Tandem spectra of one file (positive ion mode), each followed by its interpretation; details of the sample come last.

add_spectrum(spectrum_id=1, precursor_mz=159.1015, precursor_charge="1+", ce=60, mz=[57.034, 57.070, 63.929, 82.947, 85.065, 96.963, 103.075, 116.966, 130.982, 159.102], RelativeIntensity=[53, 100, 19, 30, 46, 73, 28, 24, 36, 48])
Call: Ion C8H15O3+, likely [M+H]+ of C8H14O3; structure open. Retention time: 4.7 min.

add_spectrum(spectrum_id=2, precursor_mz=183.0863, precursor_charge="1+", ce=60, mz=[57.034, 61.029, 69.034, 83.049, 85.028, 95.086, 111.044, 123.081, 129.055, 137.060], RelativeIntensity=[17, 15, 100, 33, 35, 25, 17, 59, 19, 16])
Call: Likely Mannitol, OCC(O)C(O)C(O)C(O)CO or a close isomer (C6H14O6, [M+H]+). Confidence 0.78. Retention time: 4.4 min.
Structure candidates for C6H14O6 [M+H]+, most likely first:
- Mannitol, OCC(O)C(O)C(O)C(O)CO 78%
- other 22%
Peaks:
- 129.055 C6H9O3+ (loss of 3 H2O)
- 111.044 C6H7O2+ (loss of H8O4)
- 85.028 C4H5O2+ (loss of C2H10O4)
- 83.049 C5H7O+ (loss of CH8O5)
- 69.034 C4H5O+ (loss of C2H10O5)
- 61.029 C2H5O2+ (loss of C4H10O4)
- 57.034 C3H5O+ (loss of C3H10O5)

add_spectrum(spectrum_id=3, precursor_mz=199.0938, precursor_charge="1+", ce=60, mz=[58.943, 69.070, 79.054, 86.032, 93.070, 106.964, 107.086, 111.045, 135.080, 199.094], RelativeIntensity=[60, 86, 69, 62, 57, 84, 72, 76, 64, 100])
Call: By mass alone: 69.070 C5H9+. Retention time: 4.5 min.

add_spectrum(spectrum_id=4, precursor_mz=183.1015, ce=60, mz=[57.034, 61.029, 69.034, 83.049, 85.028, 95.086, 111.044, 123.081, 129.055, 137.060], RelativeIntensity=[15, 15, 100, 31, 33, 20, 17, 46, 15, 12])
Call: Ion C10H15O3+, likely [M+H]+ of C10H14O3; structure open. Confidence 0.76. The spectrum may be mixed. Retention time: 4.4 min.
Peaks:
- 137.060 C8H9O2+ (loss of C2H6O)
- 129.055 C6H9O3+ (loss of C4H6)
- 123.081 C8H11O+ (loss of C2H4O2)
- 111.044 C6H7O2+ (loss of C4H8O)
- 95.086 C7H11+ (loss of C3H4O3)
- 85.028 C4H5O2+ (loss of C6H10O)
- 83.049 C5H7O+ (loss of C5H8O2)
- 69.034 C4H5O+ (loss of C6H10O2)
- 61.029 C2H5O2+ (loss of C8H10O)
- 57.034 C3H5O+ (loss of C7H10O2)

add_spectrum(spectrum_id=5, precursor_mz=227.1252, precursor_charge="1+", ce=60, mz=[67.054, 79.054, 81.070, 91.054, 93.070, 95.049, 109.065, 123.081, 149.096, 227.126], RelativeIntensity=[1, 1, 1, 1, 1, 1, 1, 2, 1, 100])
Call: Ion C10H20NaO4+, likely [M+Na]+ of C10H20O4; structure open. Confidence 0.90. Retention time: 4.6 min.
Peaks:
- 227.126 C10H20NaO4+ (precursor)
- 149.096 C10H13O+ (loss of H7NaO3)
- 123.081 C8H11O+ (loss of C2H9NaO3)
- 109.065 C7H9O+ (loss of C3H11NaO3)
- 95.049 C6H7O+ (loss of C4H13NaO3)
- 93.070 C7H9+ (loss of C3H11NaO4)
- 91.054 C7H7+ (loss of C3H13NaO4)
- 81.070 C6H9+ (loss of C4H11NaO4)
- 79.054 C6H7+ (loss of C4H13NaO4)
- 67.054 C5H7+ (loss of C5H13NaO4)

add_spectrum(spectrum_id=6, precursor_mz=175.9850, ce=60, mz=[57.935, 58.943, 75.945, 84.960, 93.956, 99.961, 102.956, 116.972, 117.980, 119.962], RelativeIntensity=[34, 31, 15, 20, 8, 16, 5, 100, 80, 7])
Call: Reads as inorganic or metal-containing ion. Confidence 0.80. Retention time: 4.8 min.

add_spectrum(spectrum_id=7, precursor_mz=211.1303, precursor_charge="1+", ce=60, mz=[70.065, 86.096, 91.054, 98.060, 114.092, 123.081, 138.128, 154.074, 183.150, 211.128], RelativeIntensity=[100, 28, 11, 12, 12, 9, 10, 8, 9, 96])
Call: By mass alone: 138.128 C9H16N+, 86.096 C5H12N+. Retention time: 4.7 min.

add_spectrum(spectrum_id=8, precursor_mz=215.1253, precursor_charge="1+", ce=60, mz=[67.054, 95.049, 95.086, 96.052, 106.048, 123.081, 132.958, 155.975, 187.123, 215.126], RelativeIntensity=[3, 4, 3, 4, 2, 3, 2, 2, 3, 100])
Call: Unknown. Retention time: 4.7 min.

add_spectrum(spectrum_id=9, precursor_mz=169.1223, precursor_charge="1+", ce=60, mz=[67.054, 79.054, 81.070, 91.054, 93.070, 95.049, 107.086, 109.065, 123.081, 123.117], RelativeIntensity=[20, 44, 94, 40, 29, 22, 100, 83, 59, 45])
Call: Precursor loses CH2O2 to 123.117, C2H6O to 123.081. By mass alone: 123.117 C9H15+, 123.081 C8H11O+, 109.065 C7H9O+, 107.086 C8H11+, 95.049 C6H7O+, 93.070 C7H9+, 81.070 C6H9+, 79.054 C6H7+, 67.054 C5H7+. The spectrum may be mixed. Retention time: 4.6 min.

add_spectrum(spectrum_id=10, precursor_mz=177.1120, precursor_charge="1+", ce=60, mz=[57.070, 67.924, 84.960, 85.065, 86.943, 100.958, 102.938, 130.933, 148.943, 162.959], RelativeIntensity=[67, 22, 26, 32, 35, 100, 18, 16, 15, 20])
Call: Ion C8H17O4+, likely [M+H]+ of C8H16O4; structure open. Some main peaks are unassigned, so the spectrum may be mixed. The spectrum may be mixed. Retention time: 4.7 min.

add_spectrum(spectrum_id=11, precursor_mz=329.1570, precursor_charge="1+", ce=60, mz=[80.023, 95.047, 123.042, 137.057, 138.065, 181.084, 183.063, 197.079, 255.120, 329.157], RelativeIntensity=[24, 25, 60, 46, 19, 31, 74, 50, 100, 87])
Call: Ion C14H26NaO7+, likely [M+Na]+ of C14H26O7; structure open. Confidence 0.82. Retention time: 4.8 min.
Peaks:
- 329.157 C14H26NaO7+ (precursor)
- 255.120 C11H20NaO5+ (loss of C3H6O2)
- 197.079 C8H14NaO4+ (loss of C6H12O3)
- 183.063 C7H12NaO4+ (loss of C7H14O3)
- 181.084 C8H14NaO3+ (loss of C6H12O4)
- 137.057 C6H10NaO2+ (loss of C8H16O5)
- 123.042 C5H8NaO2+
- 95.047 C4H8NaO+

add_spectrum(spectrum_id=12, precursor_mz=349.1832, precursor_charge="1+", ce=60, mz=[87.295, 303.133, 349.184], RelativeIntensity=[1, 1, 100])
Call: The ion is C14H30NaO8+. Another ion of the same compound would help confirm this. Retention time: 4.4 min.

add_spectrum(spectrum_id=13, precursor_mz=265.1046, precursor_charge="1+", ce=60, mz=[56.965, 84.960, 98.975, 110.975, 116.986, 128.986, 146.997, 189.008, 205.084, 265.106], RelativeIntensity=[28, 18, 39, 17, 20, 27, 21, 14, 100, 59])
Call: Best ion formula, uncertain: C12H18NaO5+. Another ion of the same compound would help confirm this. Some main peaks are unassigned, so the spectrum may be mixed. Retention time: 4.8 min.

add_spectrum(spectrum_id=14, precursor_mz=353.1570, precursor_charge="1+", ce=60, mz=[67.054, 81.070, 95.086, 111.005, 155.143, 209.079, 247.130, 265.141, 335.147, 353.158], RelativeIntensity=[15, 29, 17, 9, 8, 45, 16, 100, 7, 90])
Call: Best ion formula, uncertain: C16H26NaO7+. This spectrum alone may not be enough to confirm it. Confidence 0.81. Retention time: 4.8 min.
Peaks:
- 353.158 C16H26NaO7+ (precursor)
- 335.147 C16H24NaO6+ (loss of H2O)
- 265.141 C13H22NaO4+ (loss of C3H4O3)
- 247.130 C13H20NaO3+ (loss of C3H6O4)
- 209.079 C9H14NaO4+ (loss of C7H12O3)
- 155.143 C10H19O+ (loss of C6H7NaO6)
- 111.005 C3H4NaO3+
- 95.086 C7H11+
- 81.070 C6H9+
- 67.054 C5H7+

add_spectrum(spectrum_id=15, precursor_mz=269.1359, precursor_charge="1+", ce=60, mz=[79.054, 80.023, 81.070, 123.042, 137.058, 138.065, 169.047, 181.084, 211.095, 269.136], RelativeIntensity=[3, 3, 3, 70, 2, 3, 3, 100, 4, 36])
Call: Best ion formula, uncertain: C12H22NaO5+. Confidence 0.67. Retention time: 4.6 min.
Peaks:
- 269.136 C12H22NaO5+ (precursor)
- 181.084 C8H14NaO3+ (loss of C4H8O2)
- 123.042 C5H8NaO2+ (loss of C7H14O3)

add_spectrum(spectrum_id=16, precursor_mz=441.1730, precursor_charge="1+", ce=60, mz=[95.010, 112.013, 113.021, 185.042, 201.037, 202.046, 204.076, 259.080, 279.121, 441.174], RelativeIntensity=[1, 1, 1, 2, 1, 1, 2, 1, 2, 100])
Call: [M+Na]+ of C19H30O10; a weak lead is COc1cc(CCCO)ccc1OC(CO)COC1OC(CO)C(O)C(O)C1O or something close to it. Confidence 0.51. Retention time: 4.4 min.
Structure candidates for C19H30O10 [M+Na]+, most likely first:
- COc1cc(CCCO)ccc1OC(CO)COC1OC(CO)C(O)C(O)C1O 18%
- CCC(O)c1ccc(OC(CO)COC2OC(CO)C(O)C(O)C2O)c(OC)c1 4%
- other 78%
Peaks:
- 441.174 C19H30NaO10+ (precursor)
- 279.121 C13H20NaO5+ (loss of C6H10O5)
- 204.076 C10H13NaO3+•
- 201.037 C6H10NaO6+
- 185.042 C6H10NaO5+
- 113.021 C3H6NaO3+
- 95.010 C3H4NaO2+

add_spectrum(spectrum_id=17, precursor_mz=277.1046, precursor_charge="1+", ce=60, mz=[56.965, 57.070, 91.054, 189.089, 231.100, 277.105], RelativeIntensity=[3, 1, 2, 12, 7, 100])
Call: Ion C13H18NaO5+, likely [M+Na]+ of C13H18O5; structure open. Confidence 0.84. Retention time: 4.7 min.
Structure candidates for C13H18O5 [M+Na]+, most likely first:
- CC12CCC3CCCC4CC(=O)OC(O1)C34OO2 5%
- CC1OC(C)(C(=O)O)OC1C=CC=CC=CCO (in silico) 5%
- other 90%
Peaks:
- 277.105 C13H18NaO5+ (precursor)
- 231.100 C12H16NaO3+ (loss of CH2O2)
- 189.089 C10H14NaO2+ (loss of C3H4O3)
- 91.054 C7H7+ (loss of C6H11NaO5)
- 57.070 C4H9+

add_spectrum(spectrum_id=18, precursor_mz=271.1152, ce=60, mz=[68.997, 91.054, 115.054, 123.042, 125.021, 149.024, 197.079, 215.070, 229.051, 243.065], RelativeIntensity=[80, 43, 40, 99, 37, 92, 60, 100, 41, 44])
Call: Best ion formula, uncertain: C11H20NaO6+. This scan alone may not settle the call. Confidence 0.73. Retention time: 4.4 min.
Peaks:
- 197.079 C8H14NaO4+ (loss of C3H6O2)
- 125.021 C4H6NaO3+ (loss of C7H14O3)
- 123.042 C5H8NaO2+ (loss of C6H12O4)
- 115.054 C9H7+ (loss of C2H13NaO6)
- 91.054 C7H7+ (loss of C4H13NaO6)
- 68.997 C3HO2+

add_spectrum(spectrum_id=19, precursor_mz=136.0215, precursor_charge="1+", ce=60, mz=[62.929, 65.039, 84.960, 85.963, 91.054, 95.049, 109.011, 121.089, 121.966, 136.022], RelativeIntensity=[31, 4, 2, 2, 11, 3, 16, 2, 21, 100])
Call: Best ion formula, uncertain: C7H6NS+. Retention time: 4.5 min.

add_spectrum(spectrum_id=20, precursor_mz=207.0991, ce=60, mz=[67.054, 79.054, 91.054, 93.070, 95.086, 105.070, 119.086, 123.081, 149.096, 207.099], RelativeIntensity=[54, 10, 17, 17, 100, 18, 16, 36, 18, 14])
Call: Best ion formula, uncertain: C10H16NaO3+. This scan alone may not settle the call. Confidence 0.76. Retention time: 4.6 min.
Peaks:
- 207.099 C10H16NaO3+ (precursor)
- 149.096 C10H13O+ (loss of H3NaO2)
- 123.081 C8H11O+ (loss of C2H5NaO2)
- 119.086 C9H11+ (loss of CH5NaO3)
- 105.070 C8H9+ (loss of C2H7NaO3)
- 95.086 C7H11+ (loss of C3H5NaO3)
- 93.070 C7H9+ (loss of C3H7NaO3)
- 91.054 C7H7+ (loss of C3H9NaO3)
- 79.054 C6H7+ (loss of C4H9NaO3)
- 67.054 C5H7+ (loss of C5H9NaO3)

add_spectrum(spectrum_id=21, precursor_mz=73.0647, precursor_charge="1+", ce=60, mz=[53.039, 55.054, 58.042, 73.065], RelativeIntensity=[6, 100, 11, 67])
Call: Ion C4H9O+, likely [M+H]+ of C4H8O; structure open. Confidence 0.95. Retention time: 4.5 min.
Structure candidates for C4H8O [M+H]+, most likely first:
- Butanone, CCC(C)=O 29%
- 2-methylpropanal, CC(C)C=O 11%
- other 60%
Peaks:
- 73.065 C4H9O+ (precursor)
- 55.054 C4H7+ (loss of H2O)

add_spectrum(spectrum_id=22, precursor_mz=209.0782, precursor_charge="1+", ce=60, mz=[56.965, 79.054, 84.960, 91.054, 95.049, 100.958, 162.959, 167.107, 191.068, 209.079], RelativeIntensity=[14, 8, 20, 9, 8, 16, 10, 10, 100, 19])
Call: Best ion formula, uncertain: C9H14NaO4+. This spectrum alone may not be enough to confirm it. Confidence 0.79. Retention time: 4.8 min.
Peaks:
- 209.079 C9H14NaO4+ (precursor)
- 191.068 C9H12NaO3+ (loss of H2O)
- 95.049 C6H7O+ (loss of C3H7NaO3)
- 91.054 C7H7+ (loss of C2H7NaO4)
- 79.054 C6H7+ (loss of C3H7NaO4)

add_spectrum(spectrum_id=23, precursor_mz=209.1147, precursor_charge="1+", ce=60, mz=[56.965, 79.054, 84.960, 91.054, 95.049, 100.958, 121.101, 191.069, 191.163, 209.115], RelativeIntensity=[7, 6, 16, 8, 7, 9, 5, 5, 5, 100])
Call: Best ion formula, uncertain: C10H18NaO3+. This scan alone may not settle the call. Retention time: 4.4 min.

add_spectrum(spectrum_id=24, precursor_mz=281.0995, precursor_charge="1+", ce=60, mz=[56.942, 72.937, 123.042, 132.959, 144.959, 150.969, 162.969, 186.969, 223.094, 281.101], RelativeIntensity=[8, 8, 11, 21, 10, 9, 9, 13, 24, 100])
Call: Ion C12H18NaO6+, likely [M+Na]+ of C12H18O6; structure open. Retention time: 4.5 min.

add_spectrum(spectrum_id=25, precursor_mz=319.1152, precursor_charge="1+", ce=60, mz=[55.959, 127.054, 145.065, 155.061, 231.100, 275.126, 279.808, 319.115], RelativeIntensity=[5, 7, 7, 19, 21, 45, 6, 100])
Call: Best ion formula, uncertain: C15H20NaO6+. Confidence 0.68. Retention time: 4.6 min.
Peaks:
- 319.115 C15H20NaO6+ (precursor)
- 275.126 C14H20NaO4+ (loss of CO2)
- 231.100 C12H16NaO3+ (loss of C3H4O3)
- 145.065 C10H9O+ (loss of C5H11NaO5)
- 127.054 C10H7+ (loss of C5H13NaO6)

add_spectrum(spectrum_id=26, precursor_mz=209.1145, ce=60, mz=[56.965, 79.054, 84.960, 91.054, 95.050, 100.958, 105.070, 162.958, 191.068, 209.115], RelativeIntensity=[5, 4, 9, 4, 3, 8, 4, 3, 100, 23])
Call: Best ion formula, uncertain: C10H18NaO3+. This scan alone may not settle the call. Some main peaks are unassigned, so the spectrum may be mixed. The spectrum may be mixed. Retention time: 4.8 min.

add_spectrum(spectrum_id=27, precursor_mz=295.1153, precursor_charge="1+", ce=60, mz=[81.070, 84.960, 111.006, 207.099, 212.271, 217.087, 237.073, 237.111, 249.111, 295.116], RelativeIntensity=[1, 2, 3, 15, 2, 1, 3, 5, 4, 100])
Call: Ion C13H20NaO6+, likely [M+Na]+ of C13H20O6; structure open. Confidence 0.81. Retention time: 4.7 min.
Peaks:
- 295.116 C13H20NaO6+ (precursor)
- 249.111 C12H18NaO4+ (loss of CH2O2)
- 237.111 C11H18NaO4+ (loss of C2H2O2)
- 237.073 C10H14NaO5+ (loss of C3H6O)
- 207.099 C10H16NaO3+ (loss of C3H4O3)
- 111.006 C3H4NaO3+ (loss of C10H16O3)
- 81.070 C6H9+

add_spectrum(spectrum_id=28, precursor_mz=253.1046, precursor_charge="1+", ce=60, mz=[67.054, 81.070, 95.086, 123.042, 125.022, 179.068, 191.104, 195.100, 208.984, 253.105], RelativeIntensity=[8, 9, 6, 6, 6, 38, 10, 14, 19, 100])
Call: Ion C11H18NaO5+, likely [M+Na]+ of C11H18O5; structure open. Confidence 0.83. Retention time: 4.4 min.
Peaks:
- 253.105 C11H18NaO5+ (precursor)
- 195.100 C9H16NaO3+ (loss of C2H2O2)
- 191.104 C10H16NaO2+ (loss of CH2O3)
- 179.068 C8H12NaO3+ (loss of C3H6O2)
- 125.022 C4H6NaO3+ (loss of C7H12O2)
- 123.042 C5H8NaO2+ (loss of C6H10O3)
- 95.086 C7H11+ (loss of C4H7NaO5)
- 81.070 C6H9+ (loss of C5H9NaO5)
- 67.054 C5H7+ (loss of C6H11NaO5)

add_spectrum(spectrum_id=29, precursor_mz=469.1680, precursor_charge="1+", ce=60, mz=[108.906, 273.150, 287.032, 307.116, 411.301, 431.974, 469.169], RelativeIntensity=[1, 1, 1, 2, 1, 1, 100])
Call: Best ion formula, uncertain: C20H30NaO11+. Retention time: 4.7 min.

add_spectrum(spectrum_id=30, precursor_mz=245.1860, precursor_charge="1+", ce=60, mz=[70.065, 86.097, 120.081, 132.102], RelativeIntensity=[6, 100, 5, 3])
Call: [M+H]+ of C12H24N2O3; a weak lead is H-Leu-Ile-OH, CCC(C)C(NC(=O)C(N)CC(C)C)C(=O)O or something close to it. Class: Carboxylic acids and derivatives. Confidence 0.57. Retention time: 4.7 min.
Peaks:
- 120.081 C8H10N+ (loss of C4H15NO3)
- 86.097 C5H12N+ (loss of C7H13NO3)
- 70.065 C4H8N+ (loss of C8H17NO3)

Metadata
Organism: Cormus domestica
Acquired on: Thermo Q Exactive Orbitrap
Sample: extract: ethanol:water 4:1; material: fruit; method: positive mode, data-dependent top5 MS2; time: T1 (harvest ripening stage 1); chromatography: Reversed phase; ACQUITY UPLC BEH C18 (100 x 2.1mm,1.7um)
Data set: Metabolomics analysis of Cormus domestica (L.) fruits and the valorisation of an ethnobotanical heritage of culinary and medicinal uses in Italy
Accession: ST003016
